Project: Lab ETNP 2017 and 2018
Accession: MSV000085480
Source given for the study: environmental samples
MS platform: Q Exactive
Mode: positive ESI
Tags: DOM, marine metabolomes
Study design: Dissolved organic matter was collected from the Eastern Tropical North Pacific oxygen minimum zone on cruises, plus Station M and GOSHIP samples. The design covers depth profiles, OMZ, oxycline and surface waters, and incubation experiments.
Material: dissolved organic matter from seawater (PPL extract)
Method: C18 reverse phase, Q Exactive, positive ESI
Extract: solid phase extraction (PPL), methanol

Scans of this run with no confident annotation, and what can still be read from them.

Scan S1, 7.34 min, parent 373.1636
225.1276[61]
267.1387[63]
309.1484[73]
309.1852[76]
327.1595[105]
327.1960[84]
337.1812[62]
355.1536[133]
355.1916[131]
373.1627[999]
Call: Mass differences fit H2O to 355.1536, CH2O2 + H2O to 309.1484. Peaks explained: 267.1387 C18H19O2+, 225.1276 C16H17O+. Tentative composition C19H26NaO6+. Estimated probability 0.74.

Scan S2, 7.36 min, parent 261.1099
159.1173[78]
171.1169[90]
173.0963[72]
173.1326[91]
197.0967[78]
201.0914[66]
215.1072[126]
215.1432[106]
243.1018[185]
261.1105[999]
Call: Likely formula C13H18O4 ([M+Na]+, ion C13H18NaO4+). This scan alone may not settle the call. Estimated probability 0.82.

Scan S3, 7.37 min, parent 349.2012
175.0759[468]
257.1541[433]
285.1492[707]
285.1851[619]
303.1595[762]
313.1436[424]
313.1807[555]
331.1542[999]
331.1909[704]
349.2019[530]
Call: Mass differences fit H2O to 331.1909, 2 H2O to 313.1807, C2H6O to 303.1595, CH2O2 + H2O to 285.1851. Peaks explained: 331.1909 C20H27O4+, 313.1807 C20H25O3+, 303.1595 C18H23O4+, 285.1851 C19H25O2+, 285.1492 C18H21O3+, 175.0759 C11H11O2+. Likely formula C20H28O5 ([M+H]+, ion C20H29O5+). Estimated probability 0.86.

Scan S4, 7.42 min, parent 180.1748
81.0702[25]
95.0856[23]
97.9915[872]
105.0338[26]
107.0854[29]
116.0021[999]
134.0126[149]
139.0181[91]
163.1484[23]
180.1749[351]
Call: The ion is C12H22N+. This scan alone may not settle the call. Some main peaks are unassigned, so the spectrum may be mixed.

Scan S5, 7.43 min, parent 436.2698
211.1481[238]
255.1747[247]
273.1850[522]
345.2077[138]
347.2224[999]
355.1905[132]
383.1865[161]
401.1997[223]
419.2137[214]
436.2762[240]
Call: Mass differences fit C3H9NO2 to 345.2077. Fragments: 347.2224 C21H31O4+, 273.1850 C18H25O2+, 255.1747 C18H23O+. Tentative composition C24H38NO6+. Estimated probability 0.79.

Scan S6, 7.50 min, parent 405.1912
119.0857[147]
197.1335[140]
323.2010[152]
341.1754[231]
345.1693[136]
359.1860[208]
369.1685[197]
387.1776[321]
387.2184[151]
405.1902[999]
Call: Mass differences fit CH2O2 to 359.1860, C2H4O2 to 345.1693, CH2O2 + H2O to 341.1754. Likely formula C22H28O7 ([M+H]+, ion C22H29O7+). Estimated probability 0.87.

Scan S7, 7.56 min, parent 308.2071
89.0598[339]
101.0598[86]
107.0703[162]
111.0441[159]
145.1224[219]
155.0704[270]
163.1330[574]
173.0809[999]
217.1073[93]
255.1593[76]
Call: Assigned ions: 163.1330 C8H19O3+, 89.0598 C4H9O2+. The ion is C14H30NO6+. Estimated probability 1.00.

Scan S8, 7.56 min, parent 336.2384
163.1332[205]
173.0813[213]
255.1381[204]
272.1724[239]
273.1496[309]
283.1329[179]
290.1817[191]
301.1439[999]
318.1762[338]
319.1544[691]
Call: The ion is C16H34NO6+. This scan alone may not settle the call. Some main peaks are unassigned, so the spectrum may be mixed.

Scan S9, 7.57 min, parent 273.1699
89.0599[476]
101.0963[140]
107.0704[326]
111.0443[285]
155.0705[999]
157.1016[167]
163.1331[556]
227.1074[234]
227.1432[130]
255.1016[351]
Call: Main product ions: 163.1331 C8H19O3+, 157.1016 C12H13+, 155.0705 C8H11O3+, 111.0443 C6H7O2+, 107.0704 C4H11O3+, 89.0599 C4H9O2+. Tentative composition C14H25O5+. Estimated probability 0.83.
Possible structures for C14H26O6 [M+H-H2O]+ (probability): 6-[2-(2-butoxyethoxy)ethoxy]-6-oxohexanoic acid, CCCCOCCOCCOC(=O)CCCCC(=O)O: 14% | not listed: 86%

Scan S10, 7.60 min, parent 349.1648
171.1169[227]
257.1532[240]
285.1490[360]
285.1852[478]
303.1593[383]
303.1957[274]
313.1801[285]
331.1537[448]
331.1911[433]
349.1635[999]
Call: Mass differences fit H2O to 331.1537, CH2O2 to 303.1593, CH2O2 + H2O to 285.1490. Assigned ions: 331.1537 C19H23O5+, 303.1593 C18H23O4+, 285.1490 C18H21O3+. Likely formula C19H24O6 ([M+H]+, ion C19H25O6+). Estimated probability 0.87.

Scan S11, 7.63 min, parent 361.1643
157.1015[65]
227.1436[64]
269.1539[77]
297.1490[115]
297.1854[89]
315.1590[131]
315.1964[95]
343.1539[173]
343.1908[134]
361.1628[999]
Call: Mass differences fit H2O to 343.1539, CH2O2 to 315.1590, CH2O2 + H2O to 297.1490. Main product ions: 343.1539 C20H23O5+, 315.1590 C19H23O4+, 297.1490 C19H21O3+. Likely formula C20H24O6 ([M+H]+, ion C20H25O6+). Estimated probability 0.73.

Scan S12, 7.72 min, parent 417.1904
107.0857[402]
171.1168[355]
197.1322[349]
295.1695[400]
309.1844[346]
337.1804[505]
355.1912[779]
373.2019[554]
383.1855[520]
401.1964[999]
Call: Main product ions: 373.2019 C22H29O5+, 355.1912 C22H27O4+, 337.1804 C22H25O3+, 295.1695 C20H23O2+, 171.1168 C13H15+, 107.0857 C8H11+. Tentative composition C23H29O7+. Estimated probability 0.55.

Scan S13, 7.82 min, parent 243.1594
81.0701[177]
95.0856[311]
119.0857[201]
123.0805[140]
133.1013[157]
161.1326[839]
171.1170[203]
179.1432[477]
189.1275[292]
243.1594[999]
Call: Mass differences fit 3 H2O to 189.1275, CH2O2 + H2O to 179.1432. Peaks explained: 189.1275 C13H17O+, 179.1432 C12H19O+, 161.1326 C12H17+, 95.0856 C7H11+. Likely formula C13H22O4 ([M+H]+, ion C13H23O4+). Likely class: Fatty Acyls. Estimated probability 0.97.

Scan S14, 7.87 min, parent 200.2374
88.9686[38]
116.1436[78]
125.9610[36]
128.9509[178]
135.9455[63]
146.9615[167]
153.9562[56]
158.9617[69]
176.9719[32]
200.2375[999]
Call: Tentative composition C13H30N+. This spectrum alone may not be enough to confirm it.

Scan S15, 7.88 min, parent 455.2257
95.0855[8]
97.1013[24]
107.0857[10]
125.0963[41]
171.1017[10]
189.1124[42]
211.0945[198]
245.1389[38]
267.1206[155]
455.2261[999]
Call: Fragment formulas: 267.1206 C12H20NaO5+, 245.1389 C12H21O5+, 211.0945 C9H16NaO4+, 189.1124 C9H17O4+, 125.0963 C8H13O+, 97.1013 C7H13+. Tentative composition C21H36NaO9+.

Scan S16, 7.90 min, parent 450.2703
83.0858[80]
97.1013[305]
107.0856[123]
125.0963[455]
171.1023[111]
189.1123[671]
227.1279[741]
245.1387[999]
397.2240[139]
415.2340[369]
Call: Mass differences fit H2O + NH3 to 415.2340. Assigned ions: 415.2340 C21H35O8+, 245.1387 C12H21O5+, 227.1279 C12H19O4+, 189.1123 C9H17O4+, 125.0963 C8H13O+, 97.1013 C7H13+. Tentative composition C21H40NO9+.

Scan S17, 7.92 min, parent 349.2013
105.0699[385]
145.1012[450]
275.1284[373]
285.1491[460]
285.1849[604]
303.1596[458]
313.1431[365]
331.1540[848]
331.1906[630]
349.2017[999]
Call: Mass differences fit H2O to 331.1906, C2H6O to 303.1596, CH2O2 + H2O to 285.1849. Assigned ions: 331.1906 C20H27O4+, 285.1849 C19H25O2+, 285.1491 C18H21O3+. Likely formula C20H28O5 ([M+H]+, ion C20H29O5+). Estimated probability 0.86.

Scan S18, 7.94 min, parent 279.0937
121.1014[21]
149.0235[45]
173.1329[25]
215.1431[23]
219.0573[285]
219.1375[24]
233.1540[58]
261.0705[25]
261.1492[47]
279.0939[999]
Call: The ion is C18H16OP+.

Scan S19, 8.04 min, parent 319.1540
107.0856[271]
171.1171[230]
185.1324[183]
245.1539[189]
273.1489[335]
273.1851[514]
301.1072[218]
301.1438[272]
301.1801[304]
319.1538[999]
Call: Mass differences fit H2O to 301.1438, CH2O2 to 273.1489, C2H2O3 to 245.1539. Assigned ions: 301.1438 C18H21O4+, 273.1489 C17H21O3+, 245.1539 C16H21O2+, 185.1324 C14H17+, 171.1171 C13H15+, 107.0856 C8H11+. The ion is C18H23O5+. Estimated probability 1.00.

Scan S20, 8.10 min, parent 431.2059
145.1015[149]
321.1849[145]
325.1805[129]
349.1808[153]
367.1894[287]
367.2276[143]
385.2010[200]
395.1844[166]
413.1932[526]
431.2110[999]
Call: Mass differences fit 2 H2O to 395.1844, CH2O2 to 385.2010, CH2O2 + H2O to 367.1894. Low-mass fragments fit 145.1015 C11H13+.

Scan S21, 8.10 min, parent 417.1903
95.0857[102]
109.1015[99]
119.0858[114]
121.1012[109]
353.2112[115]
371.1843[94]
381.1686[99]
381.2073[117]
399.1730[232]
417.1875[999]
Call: Mass differences fit 2 H2O to 381.1686, CH2O2 to 371.1843. Low-mass fragments fit 121.1012 C9H13+, 119.0858 C9H11+, 109.1015 C8H13+, 95.0857 C7H11+.

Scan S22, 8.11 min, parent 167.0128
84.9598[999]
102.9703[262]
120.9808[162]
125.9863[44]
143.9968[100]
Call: Likely inorganic or metal-containing ion. Estimated probability 0.80.

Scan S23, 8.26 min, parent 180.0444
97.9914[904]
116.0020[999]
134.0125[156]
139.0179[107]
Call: Probably not a sample metabolite as such: calcium adduct ion, CaC6H10N3O+. Estimated probability 0.90.

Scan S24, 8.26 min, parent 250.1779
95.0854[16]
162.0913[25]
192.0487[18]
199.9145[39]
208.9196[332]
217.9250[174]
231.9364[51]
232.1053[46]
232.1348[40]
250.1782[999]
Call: The ion is C13H25NNaO2+. This ion alone may not settle the call.

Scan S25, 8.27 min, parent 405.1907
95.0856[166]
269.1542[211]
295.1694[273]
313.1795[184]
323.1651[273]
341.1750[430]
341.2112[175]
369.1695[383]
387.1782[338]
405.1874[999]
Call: Mass differences fit 2 H2O to 369.1695, CH2O2 + H2O to 341.1750. Low-mass fragments fit 95.0856 C7H11+.

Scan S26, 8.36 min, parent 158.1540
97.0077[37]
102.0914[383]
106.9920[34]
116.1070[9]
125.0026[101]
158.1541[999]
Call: Mass differences fit C4H8 to 102.0914. Likely formula C9H19NO ([M+H]+, ion C9H20NO+). Estimated probability 0.82.

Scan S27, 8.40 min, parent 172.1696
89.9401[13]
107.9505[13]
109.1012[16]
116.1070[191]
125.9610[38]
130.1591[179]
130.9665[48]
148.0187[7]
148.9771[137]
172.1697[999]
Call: Mass differences fit C2H2O to 130.1591, C4H8 to 116.1070. Likely formula C10H21NO ([M+H]+, ion C10H22NO+). This scan alone may not settle the call. Estimated probability 0.90.
Possible structures for C10H21NO [M+H]+ (probability): N,N-Dibutylacetamide, CCCCN(CCCC)C(C)=O: 11% | not listed: 89%

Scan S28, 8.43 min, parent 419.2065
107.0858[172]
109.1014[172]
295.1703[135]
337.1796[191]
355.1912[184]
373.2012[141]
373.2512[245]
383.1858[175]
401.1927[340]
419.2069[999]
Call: Mass differences fit 2 H2O to 383.1858, CH2O2 to 373.2012, CH2O2 + H2O to 355.1912. Peaks explained: 383.1858 C23H27O5+, 373.2012 C22H29O5+, 355.1912 C22H27O4+, 337.1796 C22H25O3+, 109.1014 C8H13+, 107.0858 C8H11+. The ion is C23H31O7+. Estimated probability 0.91.

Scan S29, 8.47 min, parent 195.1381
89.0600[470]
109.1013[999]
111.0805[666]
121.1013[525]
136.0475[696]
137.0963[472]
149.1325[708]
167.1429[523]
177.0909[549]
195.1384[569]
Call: Mass differences fit CO to 167.1429, CH2O2 to 149.1325. Main product ions: 149.1325 C11H17+, 109.1013 C8H13+. Likely formula C12H18O2 ([M+H]+, ion C12H19O2+). Estimated probability 0.80.

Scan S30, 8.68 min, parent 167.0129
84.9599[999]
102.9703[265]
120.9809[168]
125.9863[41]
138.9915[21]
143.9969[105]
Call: Likely inorganic or metal-containing ion. Estimated probability 0.80.

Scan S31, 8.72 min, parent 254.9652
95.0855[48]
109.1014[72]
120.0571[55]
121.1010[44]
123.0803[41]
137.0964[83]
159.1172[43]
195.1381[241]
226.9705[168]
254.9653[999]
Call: Mass differences fit CO to 226.9705.

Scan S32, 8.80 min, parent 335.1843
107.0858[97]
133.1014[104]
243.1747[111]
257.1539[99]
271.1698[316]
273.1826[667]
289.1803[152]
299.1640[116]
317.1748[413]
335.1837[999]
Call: Mass differences fit H2O to 317.1748, 2 H2O to 299.1640. Tentative composition C19H27O5+. This scan alone may not settle the call. Estimated probability 0.79.

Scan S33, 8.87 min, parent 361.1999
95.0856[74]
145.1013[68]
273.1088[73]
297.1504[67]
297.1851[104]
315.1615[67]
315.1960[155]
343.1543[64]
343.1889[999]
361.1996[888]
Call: Mass differences fit H2O to 343.1889, CH2O2 + H2O to 297.1851. The ion is C21H29O5+. This scan alone may not settle the call.

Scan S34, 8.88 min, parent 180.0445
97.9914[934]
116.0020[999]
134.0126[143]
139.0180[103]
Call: Probably not a sample metabolite as such: calcium adduct ion, CaC6H10N3O+. Estimated probability 0.90.
